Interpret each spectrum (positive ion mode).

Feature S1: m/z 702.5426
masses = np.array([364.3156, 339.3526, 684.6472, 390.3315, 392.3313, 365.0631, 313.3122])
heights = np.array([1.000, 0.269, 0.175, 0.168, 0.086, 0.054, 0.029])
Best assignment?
Composition C39H77NO7P+; not identified further. A better scan would help confirm this. Elutes at 3581 s.

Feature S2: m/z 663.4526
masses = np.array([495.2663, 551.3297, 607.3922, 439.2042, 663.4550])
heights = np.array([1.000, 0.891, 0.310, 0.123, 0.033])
assignment = ["C30H40O4P+", "C34H48O4P+", "C38H56O4P+ loss of C4H8", "C26H32O4P+", "C42H64O4P+ (precursor)"]
What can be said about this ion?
[M+H]+ of C42H63O4P, probably Tris(2,4-di-tert-butylphenyl)phosphate, CC(C)(C)c1ccc(OP(=O)(Oc2ccc(C(C)(C)C)cc2C(C)(C)C)Oc2ccc(C(C)(C)C)cc2C(C)(C)C)c(C(C)(C)C)c1. Class: Organic phosphoric acids and derivatives. Elutes at 3581 s.
Chance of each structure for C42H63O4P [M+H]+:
0.80 Tris(2,4-di-tert-butylphenyl)phosphate, CC(C)(C)c1ccc(OP(=O)(Oc2ccc(C(C)(C)C)cc2C(C)(C)C)Oc2ccc(C(C)(C)C)cc2C(C)(C)C)c(C(C)(C)C)c1
0.04 tris(3,5-ditert-butylphenyl) phosphate, CC(C)(C)c1cc(OP(=O)(Oc2cc(C(C)(C)C)cc(C(C)(C)C)c2)Oc2cc(C(C)(C)C)cc(C(C)(C)C)c2)cc(C(C)(C)C)c1
0.16 other

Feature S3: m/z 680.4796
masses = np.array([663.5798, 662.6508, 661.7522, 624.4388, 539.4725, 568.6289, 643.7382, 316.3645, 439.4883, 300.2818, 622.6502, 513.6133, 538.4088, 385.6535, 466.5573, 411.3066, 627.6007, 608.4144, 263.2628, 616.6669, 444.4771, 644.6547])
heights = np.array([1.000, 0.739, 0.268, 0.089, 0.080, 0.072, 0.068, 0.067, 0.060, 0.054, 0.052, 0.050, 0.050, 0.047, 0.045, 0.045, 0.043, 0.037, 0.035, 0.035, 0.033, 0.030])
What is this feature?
Ion formula probably C42H67NO4P+. This ion alone may not settle the call. Much of the strong signal is not assigned to this ion. Elutes at 3584 s.

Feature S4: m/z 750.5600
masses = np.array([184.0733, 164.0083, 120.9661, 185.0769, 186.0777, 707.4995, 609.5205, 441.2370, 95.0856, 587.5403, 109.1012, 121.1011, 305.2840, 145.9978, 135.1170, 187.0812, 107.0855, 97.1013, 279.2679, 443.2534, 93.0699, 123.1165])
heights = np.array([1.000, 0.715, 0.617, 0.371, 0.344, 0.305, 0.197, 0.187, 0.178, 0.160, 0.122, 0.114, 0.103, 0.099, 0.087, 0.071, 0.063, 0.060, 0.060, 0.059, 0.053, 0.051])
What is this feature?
Fragments with one fitting formula: 135.1170 C10H15+, 123.1165 C9H15+, 121.1011 C9H13+, 109.1012 C8H13+, 107.0855 C8H11+, 97.1013 C7H13+, 95.0856 C7H11+, 93.0699 C7H9+. Elutes at 3585 s.

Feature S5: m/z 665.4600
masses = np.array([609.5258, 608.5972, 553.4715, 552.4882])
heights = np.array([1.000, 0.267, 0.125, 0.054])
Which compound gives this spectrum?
Ion formula probably C42H64O4P+. The selected precursor is its M+2 isotope peak. Elutes at 3587 s.

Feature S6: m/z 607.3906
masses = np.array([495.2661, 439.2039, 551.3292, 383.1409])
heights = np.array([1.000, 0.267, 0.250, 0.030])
assignment = ["C30H40O4P+", "C26H32O4P+", "C34H48O4P+ loss of C4H8", ""]
What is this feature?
Likely formula C38H55O4P ([M+H]+, ion C38H56O4P+). Class: Organic phosphoric acids and derivatives. Elutes at 3587 s.
Chance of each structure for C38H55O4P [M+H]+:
0.16 CC(C)(C)c1ccc(OP(=O)(Oc2ccc(C(C)(C)C)cc2C(C)(C)C)Oc2ccc(C(C)(C)C)cc2C(C)(C)C)cc1 (in silico)
0.04 (2-tert-butylphenyl) bis(2,4-ditert-butylphenyl) phosphate, CC(C)(C)c1ccc(OP(=O)(Oc2ccccc2C(C)(C)C)Oc2ccc(C(C)(C)C)cc2C(C)(C)C)c(C(C)(C)C)c1
0.80 other

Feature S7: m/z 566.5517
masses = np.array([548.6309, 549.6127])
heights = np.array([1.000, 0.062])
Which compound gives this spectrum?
Ion formula probably C36H72NO3+. A better scan would help confirm this. Elutes at 3590 s.

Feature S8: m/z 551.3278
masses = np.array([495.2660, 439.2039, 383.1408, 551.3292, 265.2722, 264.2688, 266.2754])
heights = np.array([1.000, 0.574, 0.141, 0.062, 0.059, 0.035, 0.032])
assignment = ["C30H40O4P+ loss of C4H8", "C26H32O4P+", "C22H24O4P+", "C34H48O4P+ (precursor)", "", "", ""]
Annotation?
Tentatively bis(2,4-ditert-butylphenyl) phenyl phosphate, CC(C)(C)c1ccc(OP(=O)(Oc2ccccc2)Oc2ccc(C(C)(C)C)cc2C(C)(C)C)c(C(C)(C)C)c1 (C34H47O4P, [M+H]+). Class: Organic phosphoric acids and derivatives. Elutes at 3592 s.
Chance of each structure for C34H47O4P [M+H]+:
0.54 bis(2,4-ditert-butylphenyl) phenyl phosphate, CC(C)(C)c1ccc(OP(=O)(Oc2ccccc2)Oc2ccc(C(C)(C)C)cc2C(C)(C)C)c(C(C)(C)C)c1
0.46 other

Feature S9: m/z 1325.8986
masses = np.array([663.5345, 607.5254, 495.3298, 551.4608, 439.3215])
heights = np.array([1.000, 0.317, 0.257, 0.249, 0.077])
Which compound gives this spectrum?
Ion formula probably C84H127O8P2+. This ion alone may not settle the call. Much of the strong signal is not assigned to this ion. Elutes at 3593 s.

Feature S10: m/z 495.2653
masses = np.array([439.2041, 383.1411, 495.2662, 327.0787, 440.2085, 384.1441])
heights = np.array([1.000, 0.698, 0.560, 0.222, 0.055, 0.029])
assignment = ["C26H32O4P+ loss of C4H8", "C22H24O4P+", "C30H40O4P+ (precursor)", "C18H16O4P+", "", ""]
Which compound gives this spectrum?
Tentatively tris(4-tert-butylphenyl) phosphate, CC(C)(C)c1ccc(OP(=O)(Oc2ccc(C(C)(C)C)cc2)Oc2ccc(C(C)(C)C)cc2)cc1 (C30H39O4P, [M+H]+). Class: Organic phosphoric acids and derivatives. Elutes at 3595 s.
Chance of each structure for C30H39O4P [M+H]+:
0.54 tris(4-tert-butylphenyl) phosphate, CC(C)(C)c1ccc(OP(=O)(Oc2ccc(C(C)(C)C)cc2)Oc2ccc(C(C)(C)C)cc2)cc1
0.09 Tris(tert-butylphenyl) phosphate, CC(C)(C)c1ccccc1OP(=O)(Oc1ccccc1C(C)(C)C)Oc1ccccc1C(C)(C)C
0.06 tris[4-(2-methylpropyl)phenyl] phosphate, CC(C)Cc1ccc(OP(=O)(Oc2ccc(CC(C)C)cc2)Oc2ccc(CC(C)C)cc2)cc1
0.31 other

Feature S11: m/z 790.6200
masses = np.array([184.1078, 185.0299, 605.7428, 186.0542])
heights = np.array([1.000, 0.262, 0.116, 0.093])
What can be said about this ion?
Ion formula probably C47H84NO8+. A better scan would help confirm this. Elutes at 3603 s.

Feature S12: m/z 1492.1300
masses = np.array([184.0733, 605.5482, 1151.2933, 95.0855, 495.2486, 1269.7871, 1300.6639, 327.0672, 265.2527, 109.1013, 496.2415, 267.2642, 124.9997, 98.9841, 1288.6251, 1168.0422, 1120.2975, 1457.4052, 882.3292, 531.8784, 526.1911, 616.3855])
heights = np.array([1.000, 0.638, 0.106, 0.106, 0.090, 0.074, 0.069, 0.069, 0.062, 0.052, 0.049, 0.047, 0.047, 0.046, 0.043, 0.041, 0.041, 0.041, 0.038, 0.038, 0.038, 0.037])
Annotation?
Fragments with one fitting formula: 109.1013 C8H13+, 95.0855 C7H11+. Elutes at 3604 s.

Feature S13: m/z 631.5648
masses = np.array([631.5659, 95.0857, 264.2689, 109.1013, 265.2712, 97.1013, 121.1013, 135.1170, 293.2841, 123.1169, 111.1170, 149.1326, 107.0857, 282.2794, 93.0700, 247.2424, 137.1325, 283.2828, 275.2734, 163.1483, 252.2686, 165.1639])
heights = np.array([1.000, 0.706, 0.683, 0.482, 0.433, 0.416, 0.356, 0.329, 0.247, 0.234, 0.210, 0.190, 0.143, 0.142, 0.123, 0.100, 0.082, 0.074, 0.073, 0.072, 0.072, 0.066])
assignment = ["C41H75O4+ (precursor)", "C7H11+", "", "C8H13+", "", "C7H13+", "C9H13+", "C10H15+", "C20H37O+", "C9H15+", "C8H15+", "C11H17+", "C8H11+", "", "C7H9+", "C18H31+", "C10H17+", "", "C20H35+", "C12H19+", "", "C12H21+"]
What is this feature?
Ion formula probably C41H75O4+. Elutes at 3615 s.

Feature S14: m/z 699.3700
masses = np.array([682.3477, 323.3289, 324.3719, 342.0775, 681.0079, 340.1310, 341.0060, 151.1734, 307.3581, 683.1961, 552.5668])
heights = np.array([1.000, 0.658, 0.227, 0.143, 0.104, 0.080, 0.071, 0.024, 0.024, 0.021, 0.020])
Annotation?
Candidate ion formulas, none certain: C41H49F2N4O4+ 0.42; C38H50F3N4O5+ 0.35. Elutes at 3624 s.

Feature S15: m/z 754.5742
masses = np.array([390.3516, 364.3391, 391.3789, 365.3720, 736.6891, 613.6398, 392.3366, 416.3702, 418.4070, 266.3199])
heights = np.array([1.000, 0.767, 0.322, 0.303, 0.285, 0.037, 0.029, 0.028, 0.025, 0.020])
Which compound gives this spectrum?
Composition C43H81NO7P+; not identified further. A better scan would help confirm this. Much of the strong signal is not assigned to this ion. Elutes at 3631 s.

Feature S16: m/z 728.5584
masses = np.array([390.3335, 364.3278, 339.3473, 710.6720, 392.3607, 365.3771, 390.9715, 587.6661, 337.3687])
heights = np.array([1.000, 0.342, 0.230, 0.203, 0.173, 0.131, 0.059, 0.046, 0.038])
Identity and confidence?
Composition C41H79NO7P+; not identified further. A better scan would help confirm this. Elutes at 3634 s.

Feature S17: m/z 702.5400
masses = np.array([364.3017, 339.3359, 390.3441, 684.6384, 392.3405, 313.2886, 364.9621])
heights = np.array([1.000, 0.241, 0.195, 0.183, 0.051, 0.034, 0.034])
assignment = ["C26H38N+", "", "", "", "", "", ""]
Identity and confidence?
Likely formula C39H76NO7P ([M+H]+, ion C39H77NO7P+). Class: Glycerophospholipids. A better scan would help confirm this. Elutes at 3641 s.

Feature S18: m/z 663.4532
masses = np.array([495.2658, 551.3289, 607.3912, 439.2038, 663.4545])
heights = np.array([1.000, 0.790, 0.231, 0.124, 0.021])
assignment = ["C30H40O4P+", "C34H48O4P+", "C38H56O4P+ loss of C4H8", "C26H32O4P+", "C42H64O4P+ (precursor)"]
What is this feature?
[M+H]+ of C42H63O4P, probably Tris(2,4-di-tert-butylphenyl)phosphate, CC(C)(C)c1ccc(OP(=O)(Oc2ccc(C(C)(C)C)cc2C(C)(C)C)Oc2ccc(C(C)(C)C)cc2C(C)(C)C)c(C(C)(C)C)c1. Class: Organic phosphoric acids and derivatives. Elutes at 3643 s.
Chance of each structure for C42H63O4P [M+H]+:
0.80 Tris(2,4-di-tert-butylphenyl)phosphate, CC(C)(C)c1ccc(OP(=O)(Oc2ccc(C(C)(C)C)cc2C(C)(C)C)Oc2ccc(C(C)(C)C)cc2C(C)(C)C)c(C(C)(C)C)c1
0.04 tris(3,5-ditert-butylphenyl) phosphate, CC(C)(C)c1cc(OP(=O)(Oc2cc(C(C)(C)C)cc(C(C)(C)C)c2)Oc2cc(C(C)(C)C)cc(C(C)(C)C)c2)cc(C(C)(C)C)c1
0.16 other

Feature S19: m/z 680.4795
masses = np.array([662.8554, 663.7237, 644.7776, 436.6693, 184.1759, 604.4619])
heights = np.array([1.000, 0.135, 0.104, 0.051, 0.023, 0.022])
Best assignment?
Ion formula probably C42H67NO4P+. This ion alone may not settle the call. Much of the strong signal is not assigned to this ion. Elutes at 3645 s.

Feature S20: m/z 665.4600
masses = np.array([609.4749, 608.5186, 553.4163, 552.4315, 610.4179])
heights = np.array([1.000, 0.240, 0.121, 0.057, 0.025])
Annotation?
Composition C42H64O4P+; not identified further. The selected precursor is its M+2 isotope peak. Elutes at 3648 s.

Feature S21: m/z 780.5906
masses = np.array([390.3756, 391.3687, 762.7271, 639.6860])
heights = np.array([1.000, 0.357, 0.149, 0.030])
assignment = ["C26H48NO+", "", "", ""]
What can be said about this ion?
A weak lead: PE 40:3, C45H84NO8P, [M+H-H2O]+. A better scan would help confirm this. Elutes at 3650 s.

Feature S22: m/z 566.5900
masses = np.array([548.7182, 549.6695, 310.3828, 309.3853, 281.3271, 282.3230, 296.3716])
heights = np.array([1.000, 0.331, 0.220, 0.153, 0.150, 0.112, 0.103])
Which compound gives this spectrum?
Reads as inorganic or metal-containing ion. Elutes at 3655 s.

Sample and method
Species: Homo sapiens
Instrument: LTQ Orbitrap Velos
Sample: method: lipidomics, positive mode, LC-MS/MS, LTQ Orbitrap Velos; material: primary human airway epithelial cells; treatment: icMERS-CoV infection; time: 36 h; extract: MPLEx chloroform/methanol, lipid phase
Dataset: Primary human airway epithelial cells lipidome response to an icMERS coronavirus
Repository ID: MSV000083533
